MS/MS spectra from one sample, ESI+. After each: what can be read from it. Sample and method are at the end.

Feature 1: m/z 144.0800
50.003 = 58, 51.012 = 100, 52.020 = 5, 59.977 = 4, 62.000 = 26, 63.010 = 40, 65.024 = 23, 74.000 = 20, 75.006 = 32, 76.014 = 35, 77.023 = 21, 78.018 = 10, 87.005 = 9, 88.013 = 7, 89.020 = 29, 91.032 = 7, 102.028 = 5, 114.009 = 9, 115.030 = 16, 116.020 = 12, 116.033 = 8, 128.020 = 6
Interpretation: Ion formula C10H10N+; adduct and structure open. A better scan would help confirm this. Some main peaks are unassigned, so the spectrum may be mixed. tR 49 s.

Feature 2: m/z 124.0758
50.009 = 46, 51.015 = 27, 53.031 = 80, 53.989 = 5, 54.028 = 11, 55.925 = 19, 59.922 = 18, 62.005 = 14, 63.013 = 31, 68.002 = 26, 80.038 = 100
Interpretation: Ion formula C7H10NO+; adduct and structure open. Some main peaks are unassigned, so the spectrum may be mixed. tR 30 s.

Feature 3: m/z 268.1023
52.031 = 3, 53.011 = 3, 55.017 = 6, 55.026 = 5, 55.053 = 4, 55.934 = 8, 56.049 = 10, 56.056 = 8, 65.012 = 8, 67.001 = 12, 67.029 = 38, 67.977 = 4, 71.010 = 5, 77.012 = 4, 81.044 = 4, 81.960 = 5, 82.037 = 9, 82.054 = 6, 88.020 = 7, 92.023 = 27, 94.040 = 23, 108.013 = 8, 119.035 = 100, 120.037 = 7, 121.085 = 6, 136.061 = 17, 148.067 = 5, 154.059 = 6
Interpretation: Losses from the precursor: C5H8O4 to 136.061. [M+H]+ of C10H13N5O4, probably Adenosine, Nc1ncnc2c1ncn2C1OC(CO)C(O)C1O. Class: Purine nucleosides. tR 28 s.
Possible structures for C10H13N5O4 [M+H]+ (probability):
Adenosine, Nc1ncnc2c1ncn2C1OC(CO)C(O)C1O (0.76)
not listed (0.24)

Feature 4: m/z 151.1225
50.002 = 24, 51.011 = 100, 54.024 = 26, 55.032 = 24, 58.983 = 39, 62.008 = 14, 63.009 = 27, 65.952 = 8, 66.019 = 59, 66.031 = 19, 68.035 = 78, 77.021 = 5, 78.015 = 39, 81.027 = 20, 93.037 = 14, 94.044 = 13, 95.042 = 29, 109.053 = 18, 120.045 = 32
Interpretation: Ion formula C9H15N2+; adduct and structure open. A better scan would help confirm this. Some main peaks are unassigned, so the spectrum may be mixed. tR 46 s.

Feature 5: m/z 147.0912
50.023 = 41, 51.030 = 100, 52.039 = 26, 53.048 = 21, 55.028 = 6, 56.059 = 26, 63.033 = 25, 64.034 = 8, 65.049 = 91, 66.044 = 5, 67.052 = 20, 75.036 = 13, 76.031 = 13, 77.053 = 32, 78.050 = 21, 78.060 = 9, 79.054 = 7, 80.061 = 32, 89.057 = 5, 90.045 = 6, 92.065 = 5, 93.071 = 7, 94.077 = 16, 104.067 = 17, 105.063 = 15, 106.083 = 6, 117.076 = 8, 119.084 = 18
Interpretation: Ion formula C9H11N2+; adduct and structure open. A better scan would help confirm this. Some main peaks are unassigned, so the spectrum may be mixed. tR 42 s.

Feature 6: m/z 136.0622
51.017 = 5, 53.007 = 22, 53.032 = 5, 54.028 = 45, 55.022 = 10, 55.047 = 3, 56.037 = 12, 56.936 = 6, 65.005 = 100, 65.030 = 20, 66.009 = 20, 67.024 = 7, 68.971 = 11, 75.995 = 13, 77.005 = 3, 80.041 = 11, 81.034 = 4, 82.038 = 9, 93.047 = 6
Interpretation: Best ion formula, uncertain: C5H6N5+. A better scan would help confirm this. Some main peaks are unassigned, so the spectrum may be mixed. tR 31 s.

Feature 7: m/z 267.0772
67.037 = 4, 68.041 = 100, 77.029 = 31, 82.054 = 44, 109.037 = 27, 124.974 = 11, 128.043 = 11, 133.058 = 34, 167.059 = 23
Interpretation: Best ion formula, uncertain: C15H11N2O3+. A better scan would help confirm this. Some main peaks are unassigned, so the spectrum may be mixed. tR 35 s.

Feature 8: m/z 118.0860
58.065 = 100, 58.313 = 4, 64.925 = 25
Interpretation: Losses from the precursor: C2H4O2 to 58.065. Ion formula C5H12NO2+; adduct and structure open. A better scan would help confirm this. tR 11 s.

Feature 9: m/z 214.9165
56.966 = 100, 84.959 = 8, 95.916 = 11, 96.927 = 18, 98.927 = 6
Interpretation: Reads as inorganic or metal-containing ion. tR 18 s.

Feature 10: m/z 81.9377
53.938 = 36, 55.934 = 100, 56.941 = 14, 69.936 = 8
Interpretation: Reads as inorganic or metal-containing ion. tR 14 s.

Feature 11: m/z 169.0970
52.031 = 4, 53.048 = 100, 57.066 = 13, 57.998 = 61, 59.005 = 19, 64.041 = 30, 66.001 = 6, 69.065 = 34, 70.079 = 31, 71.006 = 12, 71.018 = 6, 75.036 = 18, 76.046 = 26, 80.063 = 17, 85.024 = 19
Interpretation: Best ion formula, uncertain: C8H13N2O2+. A better scan would help confirm this. Some main peaks are unassigned, so the spectrum may be mixed. tR 39 s.

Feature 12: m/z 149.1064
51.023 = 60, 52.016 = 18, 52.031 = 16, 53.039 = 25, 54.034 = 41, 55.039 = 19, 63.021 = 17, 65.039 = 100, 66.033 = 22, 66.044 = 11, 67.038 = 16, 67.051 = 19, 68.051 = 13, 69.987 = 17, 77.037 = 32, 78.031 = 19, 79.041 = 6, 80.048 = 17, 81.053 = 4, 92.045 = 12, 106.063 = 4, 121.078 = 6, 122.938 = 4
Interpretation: Likely formula C9H12N2 ([M+H]+, ion C9H13N2+). tR 43 s.
Possible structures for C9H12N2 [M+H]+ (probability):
pentacyclo[4.3.0.02,5.03,8.04,7]nonane-2,4-diamine, NC12C3CC4C5C3C1C5(N)C42 (0.11)
2,3-Dimethyl-5-(2-propenyl)pyrazine, C=CCc1cnc(C)c(C)n1 (0.05)
not listed (0.84)

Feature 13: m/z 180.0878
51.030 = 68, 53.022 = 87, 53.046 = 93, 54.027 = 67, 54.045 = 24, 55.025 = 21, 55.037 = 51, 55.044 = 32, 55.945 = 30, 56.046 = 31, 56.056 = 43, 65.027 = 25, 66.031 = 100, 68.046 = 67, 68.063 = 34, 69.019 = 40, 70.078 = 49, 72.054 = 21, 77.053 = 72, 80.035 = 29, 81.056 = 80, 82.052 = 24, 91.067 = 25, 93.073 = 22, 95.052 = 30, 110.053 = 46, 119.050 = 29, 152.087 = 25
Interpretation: Best ion formula, uncertain: C7H10N5O+. A better scan would help confirm this. Some main peaks are unassigned, so the spectrum may be mixed. tR 42 s.

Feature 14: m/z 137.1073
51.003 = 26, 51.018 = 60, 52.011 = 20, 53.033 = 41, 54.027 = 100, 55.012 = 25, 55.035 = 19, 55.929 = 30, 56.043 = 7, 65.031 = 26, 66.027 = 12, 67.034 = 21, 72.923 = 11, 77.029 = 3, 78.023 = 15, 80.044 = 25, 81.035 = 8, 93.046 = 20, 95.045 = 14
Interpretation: Ion formula C8H13N2+; adduct and structure open. A better scan would help confirm this. Some main peaks are unassigned, so the spectrum may be mixed. tR 34 s.

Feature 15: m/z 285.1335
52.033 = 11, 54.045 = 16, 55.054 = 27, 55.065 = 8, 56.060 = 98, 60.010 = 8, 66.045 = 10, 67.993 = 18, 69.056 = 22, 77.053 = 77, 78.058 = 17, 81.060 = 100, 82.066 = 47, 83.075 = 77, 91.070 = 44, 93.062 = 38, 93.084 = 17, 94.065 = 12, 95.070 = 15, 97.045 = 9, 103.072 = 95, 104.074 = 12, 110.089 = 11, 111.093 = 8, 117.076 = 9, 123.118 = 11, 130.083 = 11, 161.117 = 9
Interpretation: By mass alone: 111.093 C6H11N2+, 55.054 C4H7+. No formula scored well. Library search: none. tR 40 s.

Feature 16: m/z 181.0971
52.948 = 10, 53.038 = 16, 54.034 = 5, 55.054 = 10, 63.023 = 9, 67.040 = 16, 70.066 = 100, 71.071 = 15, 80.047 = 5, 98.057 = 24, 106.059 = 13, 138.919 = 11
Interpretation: Best ion formula, uncertain: C9H13N2O2+. tR 35 s.

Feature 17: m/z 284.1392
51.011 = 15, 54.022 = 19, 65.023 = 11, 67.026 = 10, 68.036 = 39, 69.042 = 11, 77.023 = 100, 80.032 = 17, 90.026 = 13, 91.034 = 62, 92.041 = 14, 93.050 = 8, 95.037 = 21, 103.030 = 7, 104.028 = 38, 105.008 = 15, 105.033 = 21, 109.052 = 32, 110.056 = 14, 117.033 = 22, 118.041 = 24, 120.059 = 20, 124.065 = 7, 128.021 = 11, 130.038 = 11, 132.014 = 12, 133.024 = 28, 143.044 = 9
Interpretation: Likely formula C16H17N3O2 ([M+H]+, ion C16H18N3O2+). A better scan would help confirm this. tR 48 s.

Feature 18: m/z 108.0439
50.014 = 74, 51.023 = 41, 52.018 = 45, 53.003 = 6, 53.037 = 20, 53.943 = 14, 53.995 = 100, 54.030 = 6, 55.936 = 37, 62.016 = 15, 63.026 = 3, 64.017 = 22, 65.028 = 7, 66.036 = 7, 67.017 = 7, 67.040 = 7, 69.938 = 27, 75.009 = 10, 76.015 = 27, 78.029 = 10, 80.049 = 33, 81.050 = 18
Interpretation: Losses from the precursor: CO to 80.049. Likely formula C6H5NO ([M+H]+, ion C6H6NO+). tR 26 s.

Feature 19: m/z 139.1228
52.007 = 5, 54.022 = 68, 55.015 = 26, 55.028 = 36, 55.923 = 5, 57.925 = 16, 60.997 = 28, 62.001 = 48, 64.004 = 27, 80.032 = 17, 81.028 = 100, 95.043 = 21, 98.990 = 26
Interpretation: Best ion formula, uncertain: C8H15N2+. A better scan would help confirm this. Some main peaks are unassigned, so the spectrum may be mixed. tR 47 s.

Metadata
Organism or sample type: Antarctic bacteria
MS platform: Agilent QTOF
Medium: M2
Title: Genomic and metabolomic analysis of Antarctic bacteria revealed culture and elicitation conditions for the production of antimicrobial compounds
Keywords: Metabolome, Antarctic, Bacteria
Repository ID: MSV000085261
